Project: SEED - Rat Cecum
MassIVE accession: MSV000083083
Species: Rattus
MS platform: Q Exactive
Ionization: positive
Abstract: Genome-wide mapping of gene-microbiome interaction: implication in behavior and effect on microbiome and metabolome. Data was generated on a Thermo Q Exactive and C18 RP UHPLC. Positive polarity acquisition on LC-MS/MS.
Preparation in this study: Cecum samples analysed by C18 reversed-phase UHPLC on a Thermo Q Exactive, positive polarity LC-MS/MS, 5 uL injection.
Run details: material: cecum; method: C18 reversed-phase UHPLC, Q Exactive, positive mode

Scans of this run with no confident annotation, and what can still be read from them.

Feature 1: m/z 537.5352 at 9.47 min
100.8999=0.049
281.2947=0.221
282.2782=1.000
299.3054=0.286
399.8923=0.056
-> Likely N-[2-(hexadecanoylamino)ethyl]hexadecanamide, CCCCCCCCCCCCCCCC(=O)NCCNC(=O)CCCCCCCCCCCCCCC or a close isomer (C34H68N2O2, [M+H]+). Class: Fatty Acyls. Confidence 0.73.
Peak formulas, by exact mass: 281.2947 = C18H37N2+; 282.2782 = C18H36NO+; 299.3054 = C18H39N2O+
Ranked candidates for C34H68N2O2 [M+H]+: N-[2-(hexadecanoylamino)ethyl]hexadecanamide, CCCCCCCCCCCCCCCC(=O)NCCNC(=O)CCCCCCCCCCCCCCC: 73%; 2-hexyl-N-[2-(2-hexyldecanoylamino)ethyl]decanamide, CCCCCCCCC(CCCCCC)C(=O)NCCNC(=O)C(CCCCCC)CCCCCCCC: 4%; none of these: 23%

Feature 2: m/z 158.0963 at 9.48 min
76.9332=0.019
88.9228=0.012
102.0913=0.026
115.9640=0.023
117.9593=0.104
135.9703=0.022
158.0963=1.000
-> Likely inorganic or metal-containing ion. Confidence 0.80.

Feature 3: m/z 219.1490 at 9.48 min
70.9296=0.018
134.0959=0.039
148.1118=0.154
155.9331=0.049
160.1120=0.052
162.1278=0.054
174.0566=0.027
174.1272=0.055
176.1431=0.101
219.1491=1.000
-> Likely formula C13H18N2O ([M+H]+, ion C13H19N2O+). Confidence 0.83.
Peak formulas, by exact mass: 134.0959 = C9H12N+ (loss of C4H7NO); 148.1118 = C10H14N+ (loss of C3H5NO); 160.1120 = C11H14N+ (loss of C2H5NO); 162.1278 = C11H16N+ (loss of C2H3NO); 174.1272 = C12H16N+ (loss of CH3NO); 176.1431 = C12H18N+ (loss of HNCO); 219.1491 = C13H19N2O+ precursor

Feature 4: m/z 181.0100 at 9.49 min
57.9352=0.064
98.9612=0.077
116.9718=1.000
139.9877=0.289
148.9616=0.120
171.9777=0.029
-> Likely inorganic or metal-containing ion. Confidence 0.80.

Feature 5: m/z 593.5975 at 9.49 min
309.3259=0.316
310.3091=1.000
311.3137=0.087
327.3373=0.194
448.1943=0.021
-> Likely CCCCCCCCCCCCCCCCCC(=O)NCCNC(=O)CCCCCCCCCCCCCCCCC or a close isomer (C38H76N2O2, [M+H]+). Class: Fatty Acyls. Confidence 0.75.
Peak formulas, by exact mass: 309.3259 = C20H41N2+; 310.3091 = C20H40NO+; 327.3373 = C20H43N2O+
Ranked candidates for C38H76N2O2 [M+H]+: CCCCCCCCCCCCCCCCCC(=O)NCCNC(=O)CCCCCCCCCCCCCCCCC: 75%; none of these: 25%

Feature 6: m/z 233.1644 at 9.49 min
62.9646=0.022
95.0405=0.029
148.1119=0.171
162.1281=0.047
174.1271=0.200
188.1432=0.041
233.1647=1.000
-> Likely formula C14H20N2O ([M+H]+, ion C14H21N2O+). Confidence 0.78.
Peak formulas, by exact mass: 148.1119 = C10H14N+ (loss of C4H7NO); 162.1281 = C11H16N+ (loss of C3H5NO); 174.1271 = C12H16N+ (loss of C2H5NO); 188.1432 = C13H18N+ (loss of CH3NO); 233.1647 = C14H21N2O+ precursor

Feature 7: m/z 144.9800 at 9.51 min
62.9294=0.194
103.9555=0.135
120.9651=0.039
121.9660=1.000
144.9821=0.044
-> Likely inorganic or metal-containing ion. This scan alone may not settle the call. Confidence 0.77.

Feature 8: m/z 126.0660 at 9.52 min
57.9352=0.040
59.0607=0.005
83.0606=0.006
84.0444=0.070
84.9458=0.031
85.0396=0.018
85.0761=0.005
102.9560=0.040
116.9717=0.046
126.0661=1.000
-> Likely formula C5H7N3O ([M+H]+, ion C5H8N3O+).

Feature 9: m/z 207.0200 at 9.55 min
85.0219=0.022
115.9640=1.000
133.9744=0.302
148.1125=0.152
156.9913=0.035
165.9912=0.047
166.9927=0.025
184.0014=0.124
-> Likely inorganic or metal-containing ion. This scan alone may not settle the call. Confidence 0.78.

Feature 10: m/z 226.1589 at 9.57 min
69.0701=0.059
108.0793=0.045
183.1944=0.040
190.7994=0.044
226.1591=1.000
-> Ion formula probably C16H20N+.

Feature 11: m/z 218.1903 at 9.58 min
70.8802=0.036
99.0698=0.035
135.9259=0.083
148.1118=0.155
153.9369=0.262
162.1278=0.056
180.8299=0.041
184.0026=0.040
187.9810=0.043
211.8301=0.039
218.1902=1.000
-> Ion formula probably C15H24N+. This scan alone may not settle the call.

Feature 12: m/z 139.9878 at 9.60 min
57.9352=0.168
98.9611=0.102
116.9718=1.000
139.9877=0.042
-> Likely inorganic or metal-containing ion. Confidence 0.80.

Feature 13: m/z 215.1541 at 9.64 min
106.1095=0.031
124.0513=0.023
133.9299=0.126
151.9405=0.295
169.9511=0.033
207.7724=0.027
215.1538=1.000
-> Likely inorganic or metal-containing ion. Confidence 0.80.

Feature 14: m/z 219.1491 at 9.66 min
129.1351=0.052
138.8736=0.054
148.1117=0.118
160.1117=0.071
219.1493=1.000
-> Likely formula C13H18N2O ([M+H]+, ion C13H19N2O+). Confidence 0.89.
Peak formulas, by exact mass: 148.1117 = C10H14N+ (loss of C3H5NO); 160.1117 = C11H14N+ (loss of C2H5NO); 219.1493 = C13H19N2O+ precursor
Ranked candidates for C13H18N2O [M+H]+: N-[(2-pyrrolidin-1-ylphenyl)methyl]acetamide, CC(=O)NCc1ccccc1N1CCCC1: 13%; CC(=O)NCc1ccc(N)c2c1CCCC2: 8%; none of these: 79%

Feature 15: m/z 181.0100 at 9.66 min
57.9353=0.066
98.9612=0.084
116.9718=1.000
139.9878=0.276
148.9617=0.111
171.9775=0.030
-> Likely inorganic or metal-containing ion. Confidence 0.80.
